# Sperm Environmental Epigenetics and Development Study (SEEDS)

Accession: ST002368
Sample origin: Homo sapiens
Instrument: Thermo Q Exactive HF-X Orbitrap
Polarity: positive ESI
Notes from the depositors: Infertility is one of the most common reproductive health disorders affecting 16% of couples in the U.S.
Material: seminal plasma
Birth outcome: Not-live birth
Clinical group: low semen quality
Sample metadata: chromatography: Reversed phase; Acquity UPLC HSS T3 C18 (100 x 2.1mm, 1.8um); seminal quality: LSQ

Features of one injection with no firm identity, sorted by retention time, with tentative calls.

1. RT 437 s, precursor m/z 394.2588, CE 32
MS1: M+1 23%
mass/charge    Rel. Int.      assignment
394.259        1.000          C22H36NO5+ precursor
376.248        0.042          C22H34NO4+
372.222        0.009
334.201        0.006          C19H28NO4+
278.175        0.063          C16H24NO3+
267.185        0.006
264.160        0.022          C15H22NO3+
263.138        0.035
235.144        0.106
231.166        0.007
178.123        0.007          C11H16NO+
152.107        0.099          C9H14NO+
151.099        0.034          C9H13NO+•
150.091        0.008          C9H12NO+
139.099        0.022
138.092        0.050          C8H12NO+
137.083        0.006
136.076        0.150          C8H10NO+
136.051        0.006
120.081        0.006          C8H10N+
110.071        0.011
107.072        0.011
99.080         0.007          C6H11O+
84.081         0.006
81.070         0.014          C6H9+
72.081         0.032          C4H10N+
Result: The ion is C22H36NO5+. A better scan would help confirm this.

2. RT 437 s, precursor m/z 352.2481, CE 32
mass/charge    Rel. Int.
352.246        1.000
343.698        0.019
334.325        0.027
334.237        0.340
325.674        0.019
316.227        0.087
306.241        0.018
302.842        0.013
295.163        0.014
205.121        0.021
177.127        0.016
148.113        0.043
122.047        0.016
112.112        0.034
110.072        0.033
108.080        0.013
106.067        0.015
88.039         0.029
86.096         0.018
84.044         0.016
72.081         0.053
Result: Precursor loses H2O to 334.237. Ranked ion formulas (unconfirmed): C20H34NO4+ (52% of fragment height). The first would be C20H33NO4 as [M+H]+. Assuming C20H34NO4+: main product ions: 334.237 C20H32NO3+, 316.227 C20H30NO2+, 177.127 C12H17O+, 112.112 C7H14N+, 88.039 C3H6NO2+, 86.096 C5H12N+, 84.044 C4H6NO+, 72.081 C4H10N+. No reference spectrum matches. The spectrum may be mixed.

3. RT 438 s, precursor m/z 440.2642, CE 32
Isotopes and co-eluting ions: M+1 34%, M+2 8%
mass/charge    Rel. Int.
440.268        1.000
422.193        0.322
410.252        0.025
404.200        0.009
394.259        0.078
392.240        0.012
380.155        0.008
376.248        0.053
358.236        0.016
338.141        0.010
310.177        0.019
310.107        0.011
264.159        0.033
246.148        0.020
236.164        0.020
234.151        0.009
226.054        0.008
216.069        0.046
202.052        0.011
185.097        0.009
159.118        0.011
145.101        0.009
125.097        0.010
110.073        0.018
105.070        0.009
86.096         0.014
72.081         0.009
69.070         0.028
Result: Precursor loses CH2O2 to 394.259, CH2O2 + H2O to 376.248. By mass alone: 69.070 C5H9+. Formula: undetermined. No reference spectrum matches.

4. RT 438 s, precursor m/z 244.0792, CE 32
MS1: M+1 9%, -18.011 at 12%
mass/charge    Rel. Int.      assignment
244.079        1.000          C8H15NNaO6+ precursor
229.933        0.024
226.070        0.126          C8H13NNaO5+
197.943        0.034
181.916        0.036
86.096         0.032          C5H12N+
Result: Likely formula C8H15NO6 ([M+Na]+, ion C8H15NNaO6+).
Chance of each structure for C8H15NO6 [M+Na]+: N-acetylglucosamine, CC(=O)NC1C(O)OC(CO)C(O)C1O, p=0.30; none of these, p=0.70

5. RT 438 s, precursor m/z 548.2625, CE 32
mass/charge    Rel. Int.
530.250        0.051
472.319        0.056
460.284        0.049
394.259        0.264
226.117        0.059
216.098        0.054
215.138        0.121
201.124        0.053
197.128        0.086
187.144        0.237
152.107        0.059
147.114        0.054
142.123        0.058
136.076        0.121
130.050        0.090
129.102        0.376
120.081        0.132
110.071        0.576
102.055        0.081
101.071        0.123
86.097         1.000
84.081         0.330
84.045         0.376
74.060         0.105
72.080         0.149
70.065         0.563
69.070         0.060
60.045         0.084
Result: By mass alone: 142.123 C8H16NO+, 136.076 C8H10NO+, 130.050 C5H8NO3+, 129.102 C6H13N2O+, 120.081 C8H10N+, 110.071 C5H8N3+, 102.055 C4H8NO2+, 101.071 C4H9N2O+, 86.097 C5H12N+, 84.081 C5H10N+, 84.045 C4H6NO+, 74.060 C3H8NO+, 72.080 C4H10N+, 70.065 C4H8N+, 69.070 C5H9+, 60.045 C2H6NO+. Formula: undetermined. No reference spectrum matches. The spectrum may be mixed.

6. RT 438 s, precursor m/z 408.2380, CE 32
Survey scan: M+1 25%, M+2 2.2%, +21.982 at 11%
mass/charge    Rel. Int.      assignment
408.238        1.000          C22H34NO6+ precursor
390.228        0.073          C22H32NO5+
372.215        0.009
362.233        0.031          C21H32NO4+
344.221        0.018          C21H30NO3+
323.172        0.011          C17H25NO5+•
294.170        0.010          C16H24NO4+
280.156        0.012
278.138        0.022
260.126        0.007
234.148        0.022          C14H20NO2+
232.136        0.011
214.122        0.009          C14H16NO+
192.102        0.006          C11H14NO2+
166.086        0.092          C9H12NO2+
164.070        0.007          C9H10NO2+
157.101        0.006          C12H13+
156.076        0.007
153.078        0.007
152.071        0.048          C8H10NO2+
151.062        0.012          C8H9NO2+•
146.096        0.009          C10H12N+
120.080        0.006          C8H10N+
110.072        0.012
106.064        0.006          C7H8N+
105.069        0.006          C8H9+
102.051        0.008
69.070         0.010          C5H9+
Result: Likely formula C22H33NO6 ([M+H]+, ion C22H34NO6+).

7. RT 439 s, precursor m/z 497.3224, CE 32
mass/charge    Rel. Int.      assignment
497.323        0.203          C26H45N2O7+ precursor
479.472        0.033
479.312        1.000          C26H43N2O6+
461.301        0.159          C26H41N2O5+
433.746        0.045
416.279        0.046          C25H38NO4+
201.124        0.055          C9H17N2O3+
199.109        0.058          C9H15N2O3+
173.129        0.042          C8H17N2O2+
147.113        0.059          C6H15N2O2+
136.076        0.065          C8H10NO+
130.086        0.086          C6H12NO2+
130.050        0.031
129.102        0.114          C6H13N2O+
128.071        0.058          C6H10NO2+
120.081        0.050          C8H10N+
110.097        0.057          C7H12N+
110.072        0.196
102.055        0.052          C4H8NO2+
101.072        0.032
87.055         0.031
86.096         0.179          C5H12N+
84.081         0.238          C5H10N+
84.045         0.127          C4H6NO+
81.070         0.031
74.060         0.036
72.081         0.113          C4H10N+
70.065         0.083          C4H8N+
Result: Ion formula probably C26H45N2O7+. A better scan would help confirm this. The spectrum may be mixed.

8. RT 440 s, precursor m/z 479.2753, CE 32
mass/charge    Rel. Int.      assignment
461.297        0.472
434.288        0.718
363.229        0.914          C20H31N2O4+
350.235        0.638          C23H30N2O+•
318.207        0.713          C19H28NO3+
315.197        0.255          C23H25N+•
238.051        1.000          C14H8NO3+
236.155        0.263
234.149        0.388          C14H20NO2+
224.035        0.706
199.109        0.322
185.097        0.346          C13H13O+
157.103        0.236
149.120        0.299          C10H15N+•
147.113        0.261          C6H15N2O2+
143.086        0.195          C11H11+
130.086        0.368          C6H12NO2+
130.051        0.267          C5H8NO3+
129.103        0.293          C6H13N2O+
120.082        0.346          C8H10N+
110.071        0.563
108.081        0.200          C7H10N+
86.097         0.232          C5H12N+
84.081         0.880          C5H10N+
84.044         0.324          C4H6NO+
81.070         0.476          C6H9+
72.081         0.269          C4H10N+
70.065         0.197          C4H8N+
Result: Ion formula probably C25H39N2O7+. A better scan would help confirm this. The spectrum may be mixed.
